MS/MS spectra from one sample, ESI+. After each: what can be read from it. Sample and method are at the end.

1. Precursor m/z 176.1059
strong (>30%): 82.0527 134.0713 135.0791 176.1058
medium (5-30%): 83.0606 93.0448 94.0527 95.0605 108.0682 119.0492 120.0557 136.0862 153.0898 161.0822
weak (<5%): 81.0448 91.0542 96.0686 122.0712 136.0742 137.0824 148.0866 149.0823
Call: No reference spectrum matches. No formula scored well. By mass alone: 161.0822 C8H9N4+, 134.0713 C7H8N3+, 120.0557 C6H6N3+, 91.0542 C7H7+. Elutes at 8.0 min.

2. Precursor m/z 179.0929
strong (>30%): 137.0823 [C6H9N4+ (C2H2O lost)]
medium (5-30%): 91.0543 95.0604 [C5H7N2+ (C3H4N2O lost)] 97.0761 [C5H9N2+ (C3H2N2O lost)] 110.0714 [C5H8N3+ (C3H3NO lost)] 119.0493 120.0556 [C6H6N3+ (C2H5NO lost)] 136.0869 [C7H10N3+ (HNCO lost)] 138.0863 138.1021 139.0975 179.0929 [C8H11N4O+ (precursor)]
weak (<5%): 96.0558 [C4H6N3+ (C4H5NO lost)] 97.0397 98.0715 112.0871 121.0756 122.0715 138.0679 161.0601 161.0820 162.1024
Call: Ion C8H11N4O+, likely [M+H]+ of C8H10N4O; structure open. Elutes at 8.1 min.

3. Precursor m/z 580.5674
strong (>30%): 81.0701 [C6H9+] 83.0857 [C6H11+] 85.0650 [C5H9O+] 95.0856 [C7H11+] 97.1013 [C7H13+] 109.1012 [C8H13+] 121.1013 123.1169 135.1169 219.2109 [C16H27+] 237.2213 [C16H29O+] 309.3147 [C21H41O+] 564.5728
medium (5-30%): 93.0700 [C7H9+] 111.1169 [C8H15+] 137.1326 [C10H17+] 149.1326 286.2737 [C17H36NO2+] 310.3228 327.3258 [C21H43O2+] 447.3474 580.5692 [C37H74NO3+ (precursor)]
Call: Tentative composition C37H74NO3+. This spectrum alone may not be enough to confirm it. Elutes at 8.0 min.

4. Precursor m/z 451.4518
strong (>30%): 81.0701 [C6H9+] 83.0857 [C6H11+] 85.1022 [C6H13+] 93.0711 95.0856 [C7H11+] 97.0659 [C6H9O+] 97.1013 [C7H13+] 109.1012 [C8H13+] 121.1012 123.1186 135.1169 139.1118 [C9H15O+] 149.1327 163.1505 191.1822 209.1905 [C14H25O+] 219.2111 [C16H27+] 237.2254 255.2353 447.3559
medium (5-30%): 111.0816 153.1298
Call: Tentative composition C30H59O2+. Elutes at 8.0 min.
Ranked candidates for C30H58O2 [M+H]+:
  CCCCCCCCC=CCCCCCC(=O)OCCCCCCCCCCCCCC (in silico) 0.10
  11-methyltridecyl (Z)-hexadec-9-enoate, CCCCCCC=CCCCCCCCC(=O)OCCCCCCCCCCC(C)CC 0.03
  not listed 0.87

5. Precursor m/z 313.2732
strong (>30%): 95.0856 [C7H11+] 313.2732 [C19H37O3+ (precursor)]
medium (5-30%): 81.0701 [C6H9+] 83.0857 [C6H11+] 85.1014 [C6H13+] 97.1013 [C7H13+] 109.1012 [C8H13+] 123.1171 257.2478 [C16H33O2+ (C3H4O lost)]
weak (<5%): 82.0737 89.0606 96.0896 103.0761 [C5H11O2+] 107.0860 [C8H11+] 110.1054 111.1178 [C8H15+] 121.1025 135.1184 137.1343 149.1340 239.2411 279.2358
Call: Likely the lipid MG 16:0 (C19H38O4, [M+H-H2O]+). Elutes at 8.0 min.

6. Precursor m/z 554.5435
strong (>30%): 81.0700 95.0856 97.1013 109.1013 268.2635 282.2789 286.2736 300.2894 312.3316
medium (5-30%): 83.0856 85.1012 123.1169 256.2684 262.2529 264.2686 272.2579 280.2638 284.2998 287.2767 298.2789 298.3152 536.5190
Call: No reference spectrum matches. No formula scored well. By mass alone: 109.1013 C8H13+, 97.1013 C7H13+, 95.0856 C7H11+, 85.1012 C6H13+, 83.0856 C6H11+, 81.0700 C6H9+. Elutes at 8.0 min.

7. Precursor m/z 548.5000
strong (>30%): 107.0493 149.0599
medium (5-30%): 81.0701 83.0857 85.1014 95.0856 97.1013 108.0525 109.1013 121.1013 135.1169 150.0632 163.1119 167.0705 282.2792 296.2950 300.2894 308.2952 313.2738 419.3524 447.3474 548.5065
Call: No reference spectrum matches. No formula scored well. By mass alone: 163.1119 C11H15O+, 109.1013 C8H13+, 107.0493 C7H7O+, 97.1013 C7H13+, 95.0856 C7H11+, 85.1014 C6H13+, 83.0857 C6H11+, 81.0701 C6H9+. Elutes at 8.0 min.

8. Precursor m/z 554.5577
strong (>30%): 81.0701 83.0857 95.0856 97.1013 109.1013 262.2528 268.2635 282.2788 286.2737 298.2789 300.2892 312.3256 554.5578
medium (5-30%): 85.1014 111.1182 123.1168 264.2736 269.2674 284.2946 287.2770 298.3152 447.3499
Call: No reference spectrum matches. No formula scored well. By mass alone: 109.1013 C8H13+, 97.1013 C7H13+, 95.0856 C7H11+, 85.1014 C6H13+, 83.0857 C6H11+, 81.0701 C6H9+. Elutes at 8.0 min.

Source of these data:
Mass spectrometer: Q Exactive
Preparation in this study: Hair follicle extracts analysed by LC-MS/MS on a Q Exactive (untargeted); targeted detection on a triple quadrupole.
Run type: standard
Title: hair follicles propimycin detection
Keywords: skin, hair follicles, antibiotics, propimycin, cyclic peptide
